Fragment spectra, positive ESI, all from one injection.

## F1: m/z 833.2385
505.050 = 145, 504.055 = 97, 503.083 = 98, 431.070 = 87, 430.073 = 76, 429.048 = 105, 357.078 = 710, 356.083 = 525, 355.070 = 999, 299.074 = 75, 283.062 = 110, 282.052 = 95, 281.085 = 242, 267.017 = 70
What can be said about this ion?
Likely siloxane background ion. A better scan would help confirm this. (p = 0.93). Observed at 23.4 min.

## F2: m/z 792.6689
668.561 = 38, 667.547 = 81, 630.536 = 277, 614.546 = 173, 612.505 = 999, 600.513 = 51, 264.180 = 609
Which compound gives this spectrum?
The ion is C48H90NO7+. A better scan would help confirm this. Observed at 23.5 min.

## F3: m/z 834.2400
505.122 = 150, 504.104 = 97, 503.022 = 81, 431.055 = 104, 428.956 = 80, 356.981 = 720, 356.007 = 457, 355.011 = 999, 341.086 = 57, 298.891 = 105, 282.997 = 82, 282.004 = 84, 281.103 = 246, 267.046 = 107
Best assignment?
Likely siloxane background ion. A better scan would help confirm this. (p = 0.93). Observed at 23.5 min.

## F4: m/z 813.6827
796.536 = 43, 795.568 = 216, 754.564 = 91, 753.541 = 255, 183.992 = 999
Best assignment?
C47H94N2O6P+; most likely C47H93N2O6P as [M+H]+. No structure assigned. (p = 0.76). Observed at 23.6 min.
Fragment ions: 183.992 = C7H5O4P+•

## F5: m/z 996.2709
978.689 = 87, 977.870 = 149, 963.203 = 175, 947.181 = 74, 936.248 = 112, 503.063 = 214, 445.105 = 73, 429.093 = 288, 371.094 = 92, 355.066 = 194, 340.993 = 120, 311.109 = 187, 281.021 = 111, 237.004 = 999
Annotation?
Likely siloxane background ion. A better scan would help confirm this. (p = 0.93). Observed at 23.7 min.

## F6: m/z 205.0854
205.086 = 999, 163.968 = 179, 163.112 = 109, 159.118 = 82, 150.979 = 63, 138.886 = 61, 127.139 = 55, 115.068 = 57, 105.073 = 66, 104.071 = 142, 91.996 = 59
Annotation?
Best ion formula, uncertain: C12H13O3+. A better scan would help confirm this. Observed at 23.7 min.

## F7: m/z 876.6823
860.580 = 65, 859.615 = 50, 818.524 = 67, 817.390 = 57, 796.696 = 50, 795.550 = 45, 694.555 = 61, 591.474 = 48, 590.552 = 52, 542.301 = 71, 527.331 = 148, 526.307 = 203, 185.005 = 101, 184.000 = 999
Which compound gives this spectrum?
Probably PC O-44:6, C52H94NO7P, as [M+H]+. A better scan would help confirm this. (p = 0.71). Observed at 23.7 min.
Fragment ions: 694.555 = C41H77NO5P+ | 591.474 = C33H68O6P+ | 590.552 = C38H72NO3+ | 184.000 = C3H7NO6P+

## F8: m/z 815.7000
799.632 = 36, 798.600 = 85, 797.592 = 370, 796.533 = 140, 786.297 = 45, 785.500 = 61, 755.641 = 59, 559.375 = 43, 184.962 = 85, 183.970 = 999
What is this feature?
Best ion formula, uncertain: C47H96N2O6P+. A better scan would help confirm this. Some main peaks are unassigned, so the spectrum may be mixed. Observed at 23.7 min.

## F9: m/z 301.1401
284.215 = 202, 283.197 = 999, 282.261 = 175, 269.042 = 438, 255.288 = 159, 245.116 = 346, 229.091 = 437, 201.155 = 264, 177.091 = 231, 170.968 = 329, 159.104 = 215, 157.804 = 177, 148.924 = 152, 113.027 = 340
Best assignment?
Best ion formula, uncertain: C16H22NaO4+. Observed at 23.8 min.

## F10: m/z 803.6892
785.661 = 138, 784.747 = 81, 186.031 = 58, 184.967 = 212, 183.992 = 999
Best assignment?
Best ion formula, uncertain: C46H94N2O6P+. The selected precursor is its M+2 isotope peak. (p = 0.65). Observed at 23.9 min.

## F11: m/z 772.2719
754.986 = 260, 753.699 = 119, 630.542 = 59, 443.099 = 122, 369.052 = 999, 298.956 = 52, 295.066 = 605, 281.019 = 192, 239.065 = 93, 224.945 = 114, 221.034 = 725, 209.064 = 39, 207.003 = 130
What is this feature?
Likely siloxane background ion. A better scan would help confirm this. (p = 0.93). Observed at 23.9 min.

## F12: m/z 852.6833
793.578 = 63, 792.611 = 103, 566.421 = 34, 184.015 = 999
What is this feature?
Probably PC O-42:4, C50H94NO7P, as [M+H]+. A better scan would help confirm this. (p = 0.75). Observed at 23.9 min.
Fragment ions: 184.015 = C7H7NO3P+

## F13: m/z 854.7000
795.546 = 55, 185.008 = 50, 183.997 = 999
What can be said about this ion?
Best ion formula, uncertain: C50H97NO7P+. A better scan would help confirm this. Some main peaks are unassigned, so the spectrum may be mixed. Observed at 24.0 min.

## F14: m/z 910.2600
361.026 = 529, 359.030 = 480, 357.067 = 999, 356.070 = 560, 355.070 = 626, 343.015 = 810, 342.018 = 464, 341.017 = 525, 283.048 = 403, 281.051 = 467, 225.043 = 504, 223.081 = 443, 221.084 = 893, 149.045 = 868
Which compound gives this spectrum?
Low-mass fragments fit 149.045 C5H9O5+. Formula: undetermined. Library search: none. Observed at 24.0 min.

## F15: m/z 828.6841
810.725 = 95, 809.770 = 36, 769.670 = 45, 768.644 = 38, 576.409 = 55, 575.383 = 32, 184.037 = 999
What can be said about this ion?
C48H95NO7P+; most likely C48H94NO7P as [M+H]+. No structure assigned. A better scan would help confirm this. (p = 0.88). Observed at 24.1 min.
Fragment ions: 184.037 = C4H11NO5P+

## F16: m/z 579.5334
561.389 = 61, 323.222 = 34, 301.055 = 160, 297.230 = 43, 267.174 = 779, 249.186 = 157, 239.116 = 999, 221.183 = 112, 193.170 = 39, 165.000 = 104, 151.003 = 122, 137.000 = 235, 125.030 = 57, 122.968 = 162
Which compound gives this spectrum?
The ion is C37H71O4+. A better scan would help confirm this. Some main peaks are unassigned, so the spectrum may be mixed. Observed at 24.1 min.

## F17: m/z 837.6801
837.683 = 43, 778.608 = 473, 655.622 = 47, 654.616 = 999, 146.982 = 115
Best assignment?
Probably SM 42:1;O2, C47H95N2O6P, as [M+Na]+. (p = 0.83). Observed at 24.2 min.
Fragment ions: 837.683 = C47H95N2NaO6P+ (precursor) | 778.608 = C44H86NNaO6P+ | 146.982 = C2H5NaO4P+

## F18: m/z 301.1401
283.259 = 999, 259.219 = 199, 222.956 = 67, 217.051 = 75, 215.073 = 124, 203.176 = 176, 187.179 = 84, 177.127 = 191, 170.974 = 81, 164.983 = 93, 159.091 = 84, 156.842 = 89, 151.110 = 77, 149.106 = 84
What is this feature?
The ion is C16H22NaO4+. Another ion of the same compound would help confirm this. Observed at 24.2 min.

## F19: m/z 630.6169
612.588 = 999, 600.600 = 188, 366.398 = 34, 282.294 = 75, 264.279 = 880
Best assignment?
The ion is C42H80NO2+. A better scan would help confirm this. Observed at 24.4 min.

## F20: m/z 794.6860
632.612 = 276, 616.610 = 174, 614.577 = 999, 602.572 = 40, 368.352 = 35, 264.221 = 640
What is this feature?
C48H92NO7+; most likely C48H93NO8 as [M+H-H2O]+. No structure assigned. Class: Sphingolipids. A better scan would help confirm this. (p = 0.92). Observed at 24.4 min.
Fragment ions: 632.612 = C45H78N+ | 614.577 = C45H74+•

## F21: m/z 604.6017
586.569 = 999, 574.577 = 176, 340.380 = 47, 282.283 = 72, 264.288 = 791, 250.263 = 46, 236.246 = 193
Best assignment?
The ion is C40H78NO2+. A better scan would help confirm this. Some main peaks are unassigned, so the spectrum may be mixed. Observed at 24.4 min.

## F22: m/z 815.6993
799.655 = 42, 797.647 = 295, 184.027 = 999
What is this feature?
Best ion formula, uncertain: C47H96N2O6P+. Observed at 24.5 min.

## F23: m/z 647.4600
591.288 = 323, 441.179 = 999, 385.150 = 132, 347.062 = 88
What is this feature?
Best ion formula, uncertain: C42H64O3P+. A better scan would help confirm this. Some main peaks are unassigned, so the spectrum may be mixed. Observed at 24.5 min.

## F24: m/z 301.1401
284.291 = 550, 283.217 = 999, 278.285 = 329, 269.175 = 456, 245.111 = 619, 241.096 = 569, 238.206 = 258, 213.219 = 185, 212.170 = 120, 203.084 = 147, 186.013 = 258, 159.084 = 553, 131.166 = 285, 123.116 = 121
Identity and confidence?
Best ion formula, uncertain: C16H22NaO4+. A better scan would help confirm this. Some main peaks are unassigned, so the spectrum may be mixed. Observed at 24.6 min.

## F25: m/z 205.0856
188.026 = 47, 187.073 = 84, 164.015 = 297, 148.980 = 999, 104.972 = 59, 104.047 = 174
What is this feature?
Best ion formula, uncertain: C12H13O3+. A better scan would help confirm this. Some main peaks are unassigned, so the spectrum may be mixed. Observed at 24.6 min.

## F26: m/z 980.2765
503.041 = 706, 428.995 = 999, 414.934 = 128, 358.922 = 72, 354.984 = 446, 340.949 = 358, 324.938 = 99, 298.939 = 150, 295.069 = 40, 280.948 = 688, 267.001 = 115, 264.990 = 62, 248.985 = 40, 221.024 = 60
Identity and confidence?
C45H51NNaO22+; most likely C45H51NO22 as [M+Na]+. No structure assigned. A better scan would help confirm this. (p = 0.91). Observed at 24.6 min.
Fragment ions: 414.934 = C5H5NO21+• | 358.922 = C3H3O20+

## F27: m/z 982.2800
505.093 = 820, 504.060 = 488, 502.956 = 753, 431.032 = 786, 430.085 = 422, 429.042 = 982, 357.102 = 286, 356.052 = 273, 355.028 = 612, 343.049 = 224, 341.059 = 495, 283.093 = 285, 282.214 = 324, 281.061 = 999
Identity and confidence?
Best ion formula, uncertain: C43H52NO25+. A better scan would help confirm this. (p = 0.75). Observed at 24.7 min.
Fragment ions: 505.093 = C30H17O8+ | 504.060 = C18H18NO16+ | 431.032 = C15H13NO14+• | 357.102 = C12H21O12+ | 356.052 = C18H12O8+• | 355.028 = C14H11O11+

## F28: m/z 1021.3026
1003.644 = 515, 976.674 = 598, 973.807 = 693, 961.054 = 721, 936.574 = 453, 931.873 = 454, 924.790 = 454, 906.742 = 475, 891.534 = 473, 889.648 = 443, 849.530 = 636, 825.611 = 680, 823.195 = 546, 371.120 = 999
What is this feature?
Best ion formula, uncertain: C47H54N2NaO22+. Another ion of the same compound would help confirm this. Observed at 24.7 min.

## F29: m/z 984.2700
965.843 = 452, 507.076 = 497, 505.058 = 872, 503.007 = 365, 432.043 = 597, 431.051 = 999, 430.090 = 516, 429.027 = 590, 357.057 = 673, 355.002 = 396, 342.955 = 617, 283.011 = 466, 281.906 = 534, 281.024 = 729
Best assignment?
Likely siloxane background ion. A better scan would help confirm this. (p = 0.93). Observed at 24.7 min.

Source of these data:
Organism: Homo sapiens
Mass spectrometer: LTQ Velos ETD
Clinical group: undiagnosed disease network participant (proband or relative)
Material: blood plasma
Method: LC-MS/MS lipidomics positive mode
Study: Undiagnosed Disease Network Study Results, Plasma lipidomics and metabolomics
